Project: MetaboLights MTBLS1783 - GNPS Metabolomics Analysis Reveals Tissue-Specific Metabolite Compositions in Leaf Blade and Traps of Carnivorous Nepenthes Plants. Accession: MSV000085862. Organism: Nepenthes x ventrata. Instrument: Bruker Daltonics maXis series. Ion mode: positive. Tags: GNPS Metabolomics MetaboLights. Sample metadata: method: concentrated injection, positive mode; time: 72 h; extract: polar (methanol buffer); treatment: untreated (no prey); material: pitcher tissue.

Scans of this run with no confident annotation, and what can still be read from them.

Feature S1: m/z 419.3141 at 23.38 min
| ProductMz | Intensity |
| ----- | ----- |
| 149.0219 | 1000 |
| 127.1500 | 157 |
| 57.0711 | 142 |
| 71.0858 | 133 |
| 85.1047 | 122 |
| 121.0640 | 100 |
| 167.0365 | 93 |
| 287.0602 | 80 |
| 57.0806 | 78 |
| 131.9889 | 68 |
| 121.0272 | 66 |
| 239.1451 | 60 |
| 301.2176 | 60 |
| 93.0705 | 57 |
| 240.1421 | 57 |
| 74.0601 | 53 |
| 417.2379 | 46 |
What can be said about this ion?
Ion formula C26H43O4+; adduct and structure open.

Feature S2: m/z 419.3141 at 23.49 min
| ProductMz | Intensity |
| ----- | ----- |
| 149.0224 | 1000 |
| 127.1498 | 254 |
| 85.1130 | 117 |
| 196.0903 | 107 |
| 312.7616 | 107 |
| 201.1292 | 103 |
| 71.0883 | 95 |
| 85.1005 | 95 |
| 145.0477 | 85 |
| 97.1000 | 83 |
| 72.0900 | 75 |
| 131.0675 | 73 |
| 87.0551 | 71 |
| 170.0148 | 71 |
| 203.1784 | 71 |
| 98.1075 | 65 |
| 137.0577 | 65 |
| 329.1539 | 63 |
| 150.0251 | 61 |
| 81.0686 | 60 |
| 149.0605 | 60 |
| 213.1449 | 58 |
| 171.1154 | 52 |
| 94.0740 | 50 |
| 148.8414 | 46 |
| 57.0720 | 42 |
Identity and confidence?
Likely formula C26H42O4 ([M+H]+, ion C26H43O4+). Confidence 0.90.
Assigned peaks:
  85.1005 C6H13+
  149.0224 C8H5O3+
  149.0605 C9H9O2+
  203.1784 C15H23+
Chance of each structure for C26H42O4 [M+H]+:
  Diisononyl phthalate, CC(C)CCCCCCOC(=O)c1ccccc1C(=O)OCCCCCCC(C)C (0.10)
  Octyl decyl phthalate, CCCCCCCCCCOC(=O)c1ccccc1C(=O)OCCCCCCCC (0.04)
  Dinonyl phthalate, CCCCCCCCCOC(=O)c1ccccc1C(=O)OCCCCCCCCC (0.03)
  Bis(3,5,5-trimethylhexyl) phthalate, CC(CCOC(=O)c1ccccc1C(=O)OCCC(C)CC(C)(C)C)CC(C)(C)C (0.03)
  other (0.80)

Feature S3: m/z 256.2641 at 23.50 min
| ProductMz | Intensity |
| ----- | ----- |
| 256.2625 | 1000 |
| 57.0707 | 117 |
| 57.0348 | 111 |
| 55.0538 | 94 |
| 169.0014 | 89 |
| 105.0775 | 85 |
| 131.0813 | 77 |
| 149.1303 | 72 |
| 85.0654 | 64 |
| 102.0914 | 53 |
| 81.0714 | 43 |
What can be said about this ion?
Ion formula C16H34NO+; adduct and structure open. A better scan would help confirm this.

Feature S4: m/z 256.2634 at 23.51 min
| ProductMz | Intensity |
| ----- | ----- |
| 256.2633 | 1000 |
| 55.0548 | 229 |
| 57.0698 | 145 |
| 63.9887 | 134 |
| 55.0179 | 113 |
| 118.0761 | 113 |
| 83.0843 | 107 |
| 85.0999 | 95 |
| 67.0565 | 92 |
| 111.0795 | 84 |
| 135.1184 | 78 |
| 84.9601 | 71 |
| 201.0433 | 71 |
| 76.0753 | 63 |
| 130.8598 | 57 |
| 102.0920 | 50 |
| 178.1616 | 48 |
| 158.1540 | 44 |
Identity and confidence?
Ion formula C16H34NO+; adduct and structure open. A better scan would help confirm this.

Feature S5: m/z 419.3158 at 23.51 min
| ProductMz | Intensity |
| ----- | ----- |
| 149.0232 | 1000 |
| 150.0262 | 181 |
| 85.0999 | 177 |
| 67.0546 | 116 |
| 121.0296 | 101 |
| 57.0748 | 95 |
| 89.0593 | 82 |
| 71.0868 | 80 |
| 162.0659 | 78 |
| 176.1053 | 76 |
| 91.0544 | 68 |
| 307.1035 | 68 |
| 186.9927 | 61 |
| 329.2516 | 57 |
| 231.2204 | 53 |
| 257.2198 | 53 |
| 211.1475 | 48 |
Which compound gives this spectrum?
[M+H]+ of C26H42O4; a weak lead is Diisononyl phthalate, CC(C)CCCCCCOC(=O)c1ccccc1C(=O)OCCCCCCC(C)C or something close to it. Confidence 0.60.
Assigned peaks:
  67.0546 C5H7+
  91.0544 C7H7+
  149.0232 C8H5O3+
  211.1475 C16H19+
Chance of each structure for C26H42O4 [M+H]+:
  Diisononyl phthalate, CC(C)CCCCCCOC(=O)c1ccccc1C(=O)OCCCCCCC(C)C (0.13)
  Octyl decyl phthalate, CCCCCCCCCCOC(=O)c1ccccc1C(=O)OCCCCCCCC (0.07)
  bis(4,5-dimethylheptyl) benzene-1,2-dicarboxylate, CCC(C)C(C)CCCOC(=O)c1ccccc1C(=O)OCCCC(C)C(C)CC (0.05)
  Dinonyl phthalate, CCCCCCCCCOC(=O)c1ccccc1C(=O)OCCCCCCCCC (0.05)
  1-O-butyl 2-O-tetradecyl benzene-1,2-dicarboxylate, CCCCCCCCCCCCCCOC(=O)c1ccccc1C(=O)OCCCC (0.05)
  other (0.65)

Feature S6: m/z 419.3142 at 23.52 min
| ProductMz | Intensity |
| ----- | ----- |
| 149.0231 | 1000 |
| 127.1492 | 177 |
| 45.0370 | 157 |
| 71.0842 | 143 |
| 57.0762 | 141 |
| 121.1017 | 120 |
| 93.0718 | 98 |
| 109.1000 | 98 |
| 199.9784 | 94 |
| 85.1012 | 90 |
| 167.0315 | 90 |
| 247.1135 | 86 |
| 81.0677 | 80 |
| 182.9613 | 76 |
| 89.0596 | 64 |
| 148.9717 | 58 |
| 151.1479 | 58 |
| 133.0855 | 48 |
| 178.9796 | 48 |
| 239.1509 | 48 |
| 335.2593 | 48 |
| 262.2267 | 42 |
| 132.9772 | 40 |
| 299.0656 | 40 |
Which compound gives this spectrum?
Likely formula C26H42O4 ([M+H]+, ion C26H43O4+). Likely class: Benzene and substituted derivatives. Confidence 0.88.
Assigned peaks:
  85.1012 C6H13+
  121.1017 C9H13+
  149.0231 C8H5O3+
  151.1479 C11H19+
  335.2593 C21H35O3+
Chance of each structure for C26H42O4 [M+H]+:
  Diisononyl phthalate, CC(C)CCCCCCOC(=O)c1ccccc1C(=O)OCCCCCCC(C)C (0.05)
  Octyl decyl phthalate, CCCCCCCCCCOC(=O)c1ccccc1C(=O)OCCCCCCCC (0.05)
  Dinonyl phthalate, CCCCCCCCCOC(=O)c1ccccc1C(=O)OCCCCCCCCC (0.04)
  2-octadecoxycarbonylbenzoic acid, CCCCCCCCCCCCCCCCCCOC(=O)c1ccccc1C(=O)O (0.03)
  other (0.83)

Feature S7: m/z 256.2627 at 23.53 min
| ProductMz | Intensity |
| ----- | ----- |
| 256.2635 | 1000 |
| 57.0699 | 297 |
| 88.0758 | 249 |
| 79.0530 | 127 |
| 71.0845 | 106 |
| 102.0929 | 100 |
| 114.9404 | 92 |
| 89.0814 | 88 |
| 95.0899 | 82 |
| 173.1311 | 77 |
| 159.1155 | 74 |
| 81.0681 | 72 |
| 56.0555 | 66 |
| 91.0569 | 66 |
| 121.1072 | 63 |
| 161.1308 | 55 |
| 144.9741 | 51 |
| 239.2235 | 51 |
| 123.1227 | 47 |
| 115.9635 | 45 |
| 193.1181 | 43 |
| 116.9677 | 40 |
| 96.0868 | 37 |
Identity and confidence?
Likely formula C16H33NO ([M+H]+, ion C16H34NO+).

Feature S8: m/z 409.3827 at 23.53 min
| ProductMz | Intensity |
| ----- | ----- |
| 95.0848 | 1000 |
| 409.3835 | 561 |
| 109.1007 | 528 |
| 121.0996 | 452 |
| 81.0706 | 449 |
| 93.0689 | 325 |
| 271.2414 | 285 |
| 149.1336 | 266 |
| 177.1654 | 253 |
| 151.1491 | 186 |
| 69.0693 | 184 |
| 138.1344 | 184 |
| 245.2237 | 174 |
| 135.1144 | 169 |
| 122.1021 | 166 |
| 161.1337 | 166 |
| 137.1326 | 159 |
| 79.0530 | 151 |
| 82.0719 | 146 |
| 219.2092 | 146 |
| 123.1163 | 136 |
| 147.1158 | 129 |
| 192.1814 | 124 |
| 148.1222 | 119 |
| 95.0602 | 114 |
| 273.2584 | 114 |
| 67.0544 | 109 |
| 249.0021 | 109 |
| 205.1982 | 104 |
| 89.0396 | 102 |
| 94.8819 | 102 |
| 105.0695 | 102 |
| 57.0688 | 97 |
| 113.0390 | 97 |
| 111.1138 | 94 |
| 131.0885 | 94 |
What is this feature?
Best ion formula, uncertain: C30H49+. Confidence 0.88.
Assigned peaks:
  67.0544 C5H7+
  69.0693 C5H9+
  81.0706 C6H9+
  93.0689 C7H9+
  95.0848 C7H11+
  105.0695 C8H9+
  109.1007 C8H13+
  113.0390 C9H5+
  123.1163 C9H15+
  137.1326 C10H17+
  147.1158 C11H15+
  271.2414 C20H31+
  273.2584 C20H33+
  409.3835 C30H49+ precursor

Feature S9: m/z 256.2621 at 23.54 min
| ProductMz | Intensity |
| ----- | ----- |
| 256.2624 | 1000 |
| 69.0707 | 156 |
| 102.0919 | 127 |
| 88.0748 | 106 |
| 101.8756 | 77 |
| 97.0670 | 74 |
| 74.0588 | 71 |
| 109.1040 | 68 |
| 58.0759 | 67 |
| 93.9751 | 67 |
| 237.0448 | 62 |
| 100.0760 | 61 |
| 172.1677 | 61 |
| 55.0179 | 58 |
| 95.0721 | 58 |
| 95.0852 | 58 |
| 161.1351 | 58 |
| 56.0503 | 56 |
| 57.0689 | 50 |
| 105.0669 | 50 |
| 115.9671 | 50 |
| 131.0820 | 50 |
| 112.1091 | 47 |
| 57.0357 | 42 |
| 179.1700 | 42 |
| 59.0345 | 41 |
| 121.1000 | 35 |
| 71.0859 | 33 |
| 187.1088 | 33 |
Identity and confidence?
[M+H]+ of C16H33NO; a weak lead is Palmitamide, CCCCCCCCCCCCCCCC(N)=O or something close to it.

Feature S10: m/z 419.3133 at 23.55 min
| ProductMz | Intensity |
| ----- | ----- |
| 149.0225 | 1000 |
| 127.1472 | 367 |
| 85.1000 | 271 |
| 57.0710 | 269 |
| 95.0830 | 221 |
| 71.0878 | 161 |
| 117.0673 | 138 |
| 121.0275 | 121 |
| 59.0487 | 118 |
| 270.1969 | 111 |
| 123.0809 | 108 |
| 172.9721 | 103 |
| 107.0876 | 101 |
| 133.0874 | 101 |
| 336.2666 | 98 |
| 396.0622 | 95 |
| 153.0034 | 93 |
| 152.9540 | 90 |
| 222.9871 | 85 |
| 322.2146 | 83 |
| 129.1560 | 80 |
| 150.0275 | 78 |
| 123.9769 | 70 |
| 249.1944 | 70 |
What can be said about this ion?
Likely formula C26H42O4 ([M+H]+, ion C26H43O4+). Likely class: Benzene and substituted derivatives. Confidence 0.86.
Assigned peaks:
  59.0487 C3H7O+
  121.0275 C7H5O2+
  123.0809 C8H11O+
  127.1472 C9H19+
  149.0225 C8H5O3+
  270.1969 C19H26O+•
Chance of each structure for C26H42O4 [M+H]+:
  Maxacalcitol, C=C1C(=CC=C2CCCC3(C)C2CCC3C(C)OCCC(C)(C)O)CC(O)CC1O (0.28)
  Diisononyl phthalate, CC(C)CCCCCCOC(=O)c1ccccc1C(=O)OCCCCCCC(C)C (0.11)
  Octyl decyl phthalate, CCCCCCCCCCOC(=O)c1ccccc1C(=O)OCCCCCCCC (0.04)
  other (0.57)

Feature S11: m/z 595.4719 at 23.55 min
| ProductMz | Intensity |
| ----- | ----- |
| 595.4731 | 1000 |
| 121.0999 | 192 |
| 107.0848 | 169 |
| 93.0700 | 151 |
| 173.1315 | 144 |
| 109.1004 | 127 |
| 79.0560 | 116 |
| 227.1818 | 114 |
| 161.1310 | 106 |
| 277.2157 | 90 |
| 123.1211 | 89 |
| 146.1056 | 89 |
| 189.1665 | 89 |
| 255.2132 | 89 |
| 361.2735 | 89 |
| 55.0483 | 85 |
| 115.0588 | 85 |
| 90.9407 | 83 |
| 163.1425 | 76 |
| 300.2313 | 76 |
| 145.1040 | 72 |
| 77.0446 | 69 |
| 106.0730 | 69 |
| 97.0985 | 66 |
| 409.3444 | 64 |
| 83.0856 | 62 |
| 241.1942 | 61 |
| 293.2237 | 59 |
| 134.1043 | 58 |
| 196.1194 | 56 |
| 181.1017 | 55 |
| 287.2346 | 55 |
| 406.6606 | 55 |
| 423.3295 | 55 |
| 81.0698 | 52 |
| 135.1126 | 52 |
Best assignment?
Best ion formula, uncertain: C39H63O4+. A better scan would help confirm this.

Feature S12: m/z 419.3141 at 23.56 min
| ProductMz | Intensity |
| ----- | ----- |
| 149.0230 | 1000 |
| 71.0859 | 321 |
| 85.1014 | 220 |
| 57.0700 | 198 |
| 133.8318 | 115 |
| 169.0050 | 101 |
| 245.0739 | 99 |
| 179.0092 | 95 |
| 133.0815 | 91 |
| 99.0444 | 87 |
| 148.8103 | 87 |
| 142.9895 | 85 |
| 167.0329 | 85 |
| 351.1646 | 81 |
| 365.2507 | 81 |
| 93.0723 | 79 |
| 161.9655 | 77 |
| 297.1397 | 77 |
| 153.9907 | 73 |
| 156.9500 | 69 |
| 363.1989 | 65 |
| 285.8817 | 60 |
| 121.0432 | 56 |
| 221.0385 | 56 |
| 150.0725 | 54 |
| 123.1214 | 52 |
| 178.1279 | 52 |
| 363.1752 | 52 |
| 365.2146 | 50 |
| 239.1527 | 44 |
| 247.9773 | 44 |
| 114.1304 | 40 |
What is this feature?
Likely formula C26H42O4 ([M+H]+, ion C26H43O4+). Likely class: Benzene and substituted derivatives. Confidence 0.89.
Assigned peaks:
  57.0700 C4H9+
  71.0859 C5H11+
  85.1014 C6H13+
  99.0444 C5H7O2+
  149.0230 C8H5O3+
  167.0329 C8H7O4+
Chance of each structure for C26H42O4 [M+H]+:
  Diisononyl phthalate, CC(C)CCCCCCOC(=O)c1ccccc1C(=O)OCCCCCCC(C)C (0.10)
  bis(2,2-dimethylheptyl) benzene-1,2-dicarboxylate, CCCCCC(C)(C)COC(=O)c1ccccc1C(=O)OCC(C)(C)CCCCC (0.08)
  Maxacalcitol, C=C1C(=CC=C2CCCC3(C)C2CCC3C(C)OCCC(C)(C)O)CC(O)CC1O (0.08)
  bis(4,6-dimethylheptyl) benzene-1,2-dicarboxylate, CC(C)CC(C)CCCOC(=O)c1ccccc1C(=O)OCCCC(C)CC(C)C (0.07)
  CCCCC(C)CCCOC(=O)c1ccccc1C(=O)OCCCCCCC(C)C (0.04)
  other (0.63)

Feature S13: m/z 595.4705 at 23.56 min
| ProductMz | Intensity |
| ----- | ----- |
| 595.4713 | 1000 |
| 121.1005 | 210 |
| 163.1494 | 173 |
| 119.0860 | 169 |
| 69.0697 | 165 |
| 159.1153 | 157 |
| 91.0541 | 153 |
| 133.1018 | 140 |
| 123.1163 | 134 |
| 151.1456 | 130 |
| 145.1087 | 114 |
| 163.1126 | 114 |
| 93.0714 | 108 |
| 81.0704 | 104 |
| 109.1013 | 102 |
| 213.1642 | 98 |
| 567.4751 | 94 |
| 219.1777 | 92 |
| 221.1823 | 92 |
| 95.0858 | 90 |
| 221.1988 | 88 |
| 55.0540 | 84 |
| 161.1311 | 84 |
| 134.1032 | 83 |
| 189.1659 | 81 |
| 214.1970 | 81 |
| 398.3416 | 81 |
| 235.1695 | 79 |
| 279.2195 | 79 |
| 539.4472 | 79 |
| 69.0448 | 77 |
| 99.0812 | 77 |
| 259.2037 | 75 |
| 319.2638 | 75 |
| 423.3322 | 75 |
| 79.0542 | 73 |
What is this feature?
Best ion formula, uncertain: C39H63O4+.

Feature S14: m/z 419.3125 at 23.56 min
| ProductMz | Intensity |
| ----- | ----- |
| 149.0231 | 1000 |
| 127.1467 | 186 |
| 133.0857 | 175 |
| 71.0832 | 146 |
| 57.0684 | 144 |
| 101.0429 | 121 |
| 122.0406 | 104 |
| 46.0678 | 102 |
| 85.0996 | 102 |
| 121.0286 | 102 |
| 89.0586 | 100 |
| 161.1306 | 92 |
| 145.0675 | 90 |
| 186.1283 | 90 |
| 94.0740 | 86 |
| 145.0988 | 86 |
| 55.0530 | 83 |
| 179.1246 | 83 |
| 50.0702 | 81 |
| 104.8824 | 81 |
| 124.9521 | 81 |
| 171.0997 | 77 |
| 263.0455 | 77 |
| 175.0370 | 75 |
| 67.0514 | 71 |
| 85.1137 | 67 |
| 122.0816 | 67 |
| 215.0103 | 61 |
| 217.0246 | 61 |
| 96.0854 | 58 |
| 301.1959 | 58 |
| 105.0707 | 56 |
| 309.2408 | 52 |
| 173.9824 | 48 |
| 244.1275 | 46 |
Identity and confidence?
Likely formula C26H42O4 ([M+H]+, ion C26H43O4+). Confidence 0.84.
Assigned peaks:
  105.0707 C8H9+
  121.0286 C7H5O2+
  149.0231 C8H5O3+
  309.2408 C19H33O3+
Chance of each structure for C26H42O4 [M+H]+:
  Diisononyl phthalate, CC(C)CCCCCCOC(=O)c1ccccc1C(=O)OCCCCCCC(C)C (0.26)
  Octyl decyl phthalate, CCCCCCCCCCOC(=O)c1ccccc1C(=O)OCCCCCCCC (0.05)
  Dinonyl phthalate, CCCCCCCCCOC(=O)c1ccccc1C(=O)OCCCCCCCCC (0.04)
  other (0.65)

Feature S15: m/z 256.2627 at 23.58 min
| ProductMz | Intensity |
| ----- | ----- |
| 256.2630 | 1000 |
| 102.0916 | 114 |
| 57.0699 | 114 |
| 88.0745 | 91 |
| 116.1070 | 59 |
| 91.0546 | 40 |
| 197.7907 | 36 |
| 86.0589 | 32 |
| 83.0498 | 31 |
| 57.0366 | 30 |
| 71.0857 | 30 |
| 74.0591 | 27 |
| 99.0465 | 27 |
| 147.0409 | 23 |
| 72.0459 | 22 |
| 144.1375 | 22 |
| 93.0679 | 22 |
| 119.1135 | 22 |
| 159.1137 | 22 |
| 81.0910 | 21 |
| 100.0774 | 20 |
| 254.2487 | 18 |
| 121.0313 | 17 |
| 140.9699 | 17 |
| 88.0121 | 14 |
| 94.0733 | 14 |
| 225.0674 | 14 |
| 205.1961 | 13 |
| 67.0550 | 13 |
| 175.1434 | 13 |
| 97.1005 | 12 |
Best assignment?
Likely Palmitamide, CCCCCCCCCCCCCCCC(N)=O or a close isomer (C16H33NO, [M+H]+).

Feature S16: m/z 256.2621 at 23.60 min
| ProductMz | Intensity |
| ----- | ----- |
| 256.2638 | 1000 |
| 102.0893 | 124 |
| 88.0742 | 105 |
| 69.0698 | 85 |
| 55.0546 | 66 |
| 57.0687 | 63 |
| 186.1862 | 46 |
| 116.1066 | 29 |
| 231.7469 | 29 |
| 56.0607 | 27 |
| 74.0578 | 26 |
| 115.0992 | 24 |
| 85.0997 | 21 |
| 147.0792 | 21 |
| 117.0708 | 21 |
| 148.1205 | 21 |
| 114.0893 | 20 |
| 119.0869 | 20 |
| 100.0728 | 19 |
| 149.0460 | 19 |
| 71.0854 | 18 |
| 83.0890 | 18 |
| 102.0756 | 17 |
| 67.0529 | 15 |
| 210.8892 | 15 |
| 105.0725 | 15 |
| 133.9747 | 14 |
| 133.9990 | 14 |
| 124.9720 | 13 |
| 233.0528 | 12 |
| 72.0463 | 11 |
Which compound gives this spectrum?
Likely formula C16H33NO ([M+H]+, ion C16H34NO+).
